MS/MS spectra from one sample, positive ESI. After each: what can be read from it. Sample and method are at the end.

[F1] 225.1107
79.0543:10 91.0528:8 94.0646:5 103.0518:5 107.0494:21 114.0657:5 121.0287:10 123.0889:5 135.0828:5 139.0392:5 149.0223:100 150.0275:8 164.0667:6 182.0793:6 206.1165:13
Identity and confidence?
Ion C12H17O4+, likely [M+H]+ of C12H16O4; structure open. Much of the strong signal is not assigned to this ion. Retention 130 s.

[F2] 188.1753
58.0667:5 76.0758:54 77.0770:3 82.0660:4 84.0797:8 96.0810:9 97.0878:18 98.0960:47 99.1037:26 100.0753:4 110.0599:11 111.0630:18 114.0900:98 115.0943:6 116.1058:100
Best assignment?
Tentative composition C9H22N3O+. This spectrum alone may not be enough to confirm it. Retention 14 s.
Peak assignments: m/z 76.0758 C3H10NO+ | m/z 84.0797 C5H10N+ | m/z 96.0810 C6H10N+ (C3H12N2O lost) | m/z 98.0960 C6H12N+ (C3H10N2O lost) | m/z 100.0753 C5H10NO+ (C4H12N2 lost) | m/z 114.0900 C6H12NO+ (C3H10N2 lost) | m/z 116.1058 C6H14NO+ (C3H8N2 lost)

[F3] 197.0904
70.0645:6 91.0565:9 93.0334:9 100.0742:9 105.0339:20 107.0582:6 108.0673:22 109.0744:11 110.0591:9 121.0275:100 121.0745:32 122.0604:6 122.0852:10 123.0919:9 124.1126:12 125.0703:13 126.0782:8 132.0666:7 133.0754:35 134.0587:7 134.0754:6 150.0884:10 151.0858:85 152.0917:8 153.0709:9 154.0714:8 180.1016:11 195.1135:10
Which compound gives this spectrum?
Tentative composition C9H13N2O3+. Retention 60 s.
Peak assignments: m/z 70.0645 C4H8N+ | m/z 93.0334 C6H5O+ | m/z 100.0742 C5H10NO+ (C4H3NO2 lost) | m/z 105.0339 C7H5O+ (C2H8N2O2 lost) | m/z 108.0673 C6H8N2+• | m/z 109.0744 C6H9N2+ (C3H4O3 lost) | m/z 110.0591 C6H8NO+ (C3H5NO2 lost) | m/z 121.0275 C7H5O2+ (C2H8N2O lost) | m/z 121.0745 C7H9N2+ (C2H4O3 lost) | m/z 123.0919 C7H11N2+ (C2H2O3 lost) | m/z 125.0703 C6H9N2O+ (C3H4O2 lost) | m/z 133.0754 C8H9N2+ (CH2O2 + H2O lost) | m/z 134.0587 C8H8NO+ (CH5NO2 lost) | m/z 151.0858 C8H11N2O+ (CH2O2 lost)

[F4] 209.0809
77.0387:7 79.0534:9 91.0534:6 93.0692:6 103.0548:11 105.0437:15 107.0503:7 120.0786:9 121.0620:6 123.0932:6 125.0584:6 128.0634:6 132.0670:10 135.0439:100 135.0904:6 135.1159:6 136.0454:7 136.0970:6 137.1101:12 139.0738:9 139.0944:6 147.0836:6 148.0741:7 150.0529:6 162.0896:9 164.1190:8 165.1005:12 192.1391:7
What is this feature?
Ion C11H13O4+, likely [M+H]+ of C11H12O4; structure open. Retention 140 s.
Peak assignments: m/z 77.0387 C6H5+ | m/z 79.0534 C6H7+ | m/z 91.0534 C7H7+ | m/z 93.0692 C7H9+ | m/z 125.0584 C7H9O2+ (C4H4O2 lost) | m/z 135.0439 C8H7O2+ (C3H6O2 lost) | m/z 139.0738 C8H11O2+ (C3H2O2 lost)

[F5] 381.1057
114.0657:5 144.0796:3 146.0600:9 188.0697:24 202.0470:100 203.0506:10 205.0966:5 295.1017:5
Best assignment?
Tentative composition C18H18N2NaO6+. Retention 44 s.
Peak assignments: m/z 146.0600 C9H8NO+ | m/z 188.0697 C11H10NO2+ | m/z 202.0470 C9H9NNaO3+

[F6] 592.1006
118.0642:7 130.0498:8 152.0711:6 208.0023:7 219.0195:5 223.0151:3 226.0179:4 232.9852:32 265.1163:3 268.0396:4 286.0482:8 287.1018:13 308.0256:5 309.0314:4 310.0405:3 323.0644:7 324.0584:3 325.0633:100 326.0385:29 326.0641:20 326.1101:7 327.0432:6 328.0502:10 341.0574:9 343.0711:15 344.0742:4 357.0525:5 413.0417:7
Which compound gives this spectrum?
Small ions: 130.0498 C5H8NO3+, 118.0642 C8H8N+. No confident formula. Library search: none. Retention 89 s.

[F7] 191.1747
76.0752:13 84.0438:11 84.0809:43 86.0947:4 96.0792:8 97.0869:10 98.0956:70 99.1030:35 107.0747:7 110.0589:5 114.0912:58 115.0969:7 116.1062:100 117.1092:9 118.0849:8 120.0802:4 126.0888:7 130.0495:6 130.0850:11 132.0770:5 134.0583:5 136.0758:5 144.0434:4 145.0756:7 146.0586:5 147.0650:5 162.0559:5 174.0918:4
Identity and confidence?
Tentative composition C9H23N2O2+. Another ion of the same compound would help confirm this. Retention 18 s.
Peak assignments: m/z 76.0752 C3H10NO+ | m/z 84.0438 C4H6NO+ | m/z 84.0809 C5H10N+ | m/z 98.0956 C6H12N+ (C3H11NO2 lost) | m/z 114.0912 C6H12NO+ (C3H11NO lost) | m/z 116.1062 C6H14NO+ (C3H9NO lost) | m/z 118.0849 C5H12NO2+ (C4H11N lost)

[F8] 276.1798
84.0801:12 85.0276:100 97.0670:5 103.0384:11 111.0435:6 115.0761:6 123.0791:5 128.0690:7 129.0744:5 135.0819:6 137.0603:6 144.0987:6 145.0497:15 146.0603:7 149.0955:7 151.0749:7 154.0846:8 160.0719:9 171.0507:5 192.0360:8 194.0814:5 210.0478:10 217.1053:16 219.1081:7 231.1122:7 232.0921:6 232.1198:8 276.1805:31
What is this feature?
Ion C13H26NO5+, likely [M+H]+ of C13H25NO5; structure open. Retention 58 s.
Peak assignments: m/z 84.0801 C5H10N+ | m/z 85.0276 C4H5O2+ | m/z 103.0384 C4H7O3+ | m/z 111.0435 C6H7O2+ | m/z 123.0791 C8H11O+ | m/z 128.0690 C6H10NO2+ | m/z 149.0955 C10H13O+ | m/z 151.0749 C9H11O2+ | m/z 217.1053 C10H17O5+ (C3H9N lost) | m/z 276.1805 C13H26NO5+ precursor

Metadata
Organism or sample type: Homo sapiens
Acquired on: maXis
Run details: treatment: flash freeze; material: urine
Study: Urine Storage Study 5.16.22
Keywords: Human, Urine, Metabolomics, Storage Study
